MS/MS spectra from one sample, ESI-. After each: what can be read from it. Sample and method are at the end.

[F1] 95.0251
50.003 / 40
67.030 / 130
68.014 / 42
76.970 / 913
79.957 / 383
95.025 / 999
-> Tentative composition C4H3N2O-. This spectrum alone may not be enough to confirm it. The spectrum may be mixed. Elutes at 0.1 min. Collision energy 35.

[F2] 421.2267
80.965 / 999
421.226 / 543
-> C20H37O7S-; most likely C20H38O7S as [M-H]-. No structure assigned. Likely class: Fatty Acyls. A better scan would help confirm this. Elutes at 0.8 min. Collision energy 35.
Chance of each structure for C20H38O7S [M-H]-: Docusate, CCCCC(CC)COC(=O)CC(C(=O)OCC(CC)CCCC)S(=O)(=O)O 30%; 1,4-dioctoxy-1,4-dioxobutane-2-sulfonic acid, CCCCCCCCOC(=O)CC(C(=O)OCCCCCCCC)S(=O)(=O)O 11%; CC(COC(=O)CC(C(=O)OCC(C)CC(C)(C)C)S(=O)(=O)O)CC(C)(C)C 7%; 3,4-bis(2-ethylhexoxy)-1,4-dioxobutane-1-sulfonic acid, CCCCC(CC)COC(=O)C(CC(=O)S(=O)(=O)O)OCC(CC)CCCC 6%; 1,4-bis(6-methylheptoxy)-1,4-dioxobutane-2-sulfonic acid, CC(C)CCCCCOC(=O)CC(C(=O)OCCCCCC(C)C)S(=O)(=O)O 3%; other 43%

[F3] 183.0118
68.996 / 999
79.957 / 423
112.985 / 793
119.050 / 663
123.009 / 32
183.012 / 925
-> Ion formula C8H7O3S-; adduct and structure open. May be an in-source fragment. Elutes at 1.0 min. Collision energy 35.

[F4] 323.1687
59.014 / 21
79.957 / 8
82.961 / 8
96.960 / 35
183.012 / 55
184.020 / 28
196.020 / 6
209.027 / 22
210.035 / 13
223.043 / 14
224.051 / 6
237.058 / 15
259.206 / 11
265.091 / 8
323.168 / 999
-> C18H27O3S-; most likely C18H28O3S as [M-H]-. No structure assigned. A better scan would help confirm this. Elutes at 1.0 min. Collision energy 35.
Chance of each structure for C18H28O3S [M-H]-: CCCCCCCC1CCC(C)c2ccc(S(=O)(=O)O)cc21 15%; CCCCCCCCC1CCCc2ccc(S(=O)(=O)O)cc21 (in silico) 3%; other 82%

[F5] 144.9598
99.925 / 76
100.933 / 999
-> Reads as inorganic or metal-containing ion. Elutes at 1.0 min. Collision energy 35.

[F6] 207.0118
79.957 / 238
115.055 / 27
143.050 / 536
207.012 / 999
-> Main product ions: 143.050 C10H7O-, 115.055 C9H7-. [M-H]- of C10H8O3S; best candidate, uncertain: 2-Naphthalenesulfonic acid, O=S(=O)(O)c1ccc2ccccc2c1. Elutes at 1.4 min. Collision energy 35.
Chance of each structure for C10H8O3S [M-H]-: 2-Naphthalenesulfonic acid, O=S(=O)(O)c1ccc2ccccc2c1 59%; 1-naphthalenesulfonate, O=S(=O)(O)c1cccc2ccccc12 20%; other 21%

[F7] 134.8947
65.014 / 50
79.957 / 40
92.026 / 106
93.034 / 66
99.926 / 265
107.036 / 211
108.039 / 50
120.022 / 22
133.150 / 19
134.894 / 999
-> No confident formula. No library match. Elutes at 2.4 min. Collision energy 35.

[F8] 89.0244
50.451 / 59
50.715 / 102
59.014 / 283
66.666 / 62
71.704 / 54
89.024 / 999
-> Mass differences fit CH2O to 59.014. C3H5O3-; most likely C3H6O3 as [M-H]-. No structure assigned. A better scan would help confirm this. Elutes at 3.4 min. Collision energy 35.
Chance of each structure for C3H6O3 [M-H]-: 3-hydroxypropionic acid, O=C(O)CCO 32%; 3-(hydroxymethyl)oxiran-2-ol, OCC1OC1O 10%; Methoxyacetic acid, COCC(=O)O 8%; other 50%

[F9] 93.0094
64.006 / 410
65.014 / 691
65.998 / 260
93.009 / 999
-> Mass differences fit HCN to 65.998, CO to 65.014. [M-H]- of C4H2N2O; best candidate, uncertain: 2-(hydroxymethylidene)propanedinitrile, N#CC(C#N)=CO. Elutes at 4.0 min. Collision energy 35.
Chance of each structure for C4H2N2O [M-H]-: 2-(hydroxymethylidene)propanedinitrile, N#CC(C#N)=CO 52%; other 48%

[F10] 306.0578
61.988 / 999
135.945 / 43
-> Candidate ion formulas, none certain: C9H12N3O9- (48% of fragment height). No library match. Elutes at 4.6 min. Collision energy 35.

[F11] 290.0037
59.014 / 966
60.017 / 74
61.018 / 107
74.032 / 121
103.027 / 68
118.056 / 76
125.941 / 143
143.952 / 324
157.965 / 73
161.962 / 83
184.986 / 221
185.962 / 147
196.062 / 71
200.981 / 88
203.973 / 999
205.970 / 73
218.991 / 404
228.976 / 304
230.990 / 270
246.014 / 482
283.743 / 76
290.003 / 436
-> Mass differences fit CO2 to 246.014. Low-mass fragments fit 59.014 C2H3O2-. No confident formula. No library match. Elutes at 6.4 min. Collision energy 35.

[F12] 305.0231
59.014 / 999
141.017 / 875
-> Likely salt cluster ion: C8H12O8Na3-. A better scan would help confirm this. Elutes at 6.5 min. Collision energy 35.

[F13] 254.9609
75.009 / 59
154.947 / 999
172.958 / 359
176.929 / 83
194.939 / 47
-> Reads as inorganic or metal-containing ion. Elutes at 8.4 min. Collision energy 35.

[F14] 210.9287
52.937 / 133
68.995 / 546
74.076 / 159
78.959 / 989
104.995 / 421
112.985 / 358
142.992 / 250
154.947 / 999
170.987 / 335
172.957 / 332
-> Reads as inorganic or metal-containing ion. Elutes at 8.5 min. Collision energy 35.

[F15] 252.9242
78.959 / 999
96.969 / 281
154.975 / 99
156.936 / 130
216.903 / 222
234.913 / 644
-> Reads as inorganic or metal-containing ion. Elutes at 9.0 min. Collision energy 35.

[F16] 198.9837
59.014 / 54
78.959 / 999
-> Main product ions: 78.959 O3P-, 59.014 C2H3O2-. Tentative composition C4H8O5PS-. The spectrum may be mixed. Elutes at 9.3 min. Collision energy 35.

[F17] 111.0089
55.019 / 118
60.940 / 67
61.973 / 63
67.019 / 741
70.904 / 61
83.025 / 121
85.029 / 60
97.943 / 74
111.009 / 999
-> Mass differences fit CO2 to 67.019. Low-mass fragments fit 67.019 C4H3O-, 55.019 C3H3O-. No confident formula. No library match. Elutes at 9.5 min. Collision energy 35.

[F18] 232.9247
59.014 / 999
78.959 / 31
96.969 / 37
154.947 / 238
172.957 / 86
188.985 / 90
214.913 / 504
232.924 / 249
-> Reads as inorganic or metal-containing ion. The spectrum may be mixed. Elutes at 9.6 min. Collision energy 35.

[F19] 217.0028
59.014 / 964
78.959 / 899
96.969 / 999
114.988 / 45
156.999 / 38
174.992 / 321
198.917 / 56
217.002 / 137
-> Mass differences fit C2H2O to 174.992. Low-mass fragments fit 59.014 C2H3O2-. No confident formula. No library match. Elutes at 10.1 min. Collision energy 35.

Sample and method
Sample origin: Homo sapiens
Instrument: Thermo Orbitrap Fusion Lumos Tribrid
Preparation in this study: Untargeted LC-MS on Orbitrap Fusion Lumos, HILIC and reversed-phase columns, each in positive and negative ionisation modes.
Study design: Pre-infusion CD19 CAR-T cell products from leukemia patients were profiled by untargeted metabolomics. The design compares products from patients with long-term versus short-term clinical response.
Run details: clinical group: leukemia; method: HILIC negative mode; material: pre-infusion CD19 CAR-T cells; sample source: CAR-T cells
Data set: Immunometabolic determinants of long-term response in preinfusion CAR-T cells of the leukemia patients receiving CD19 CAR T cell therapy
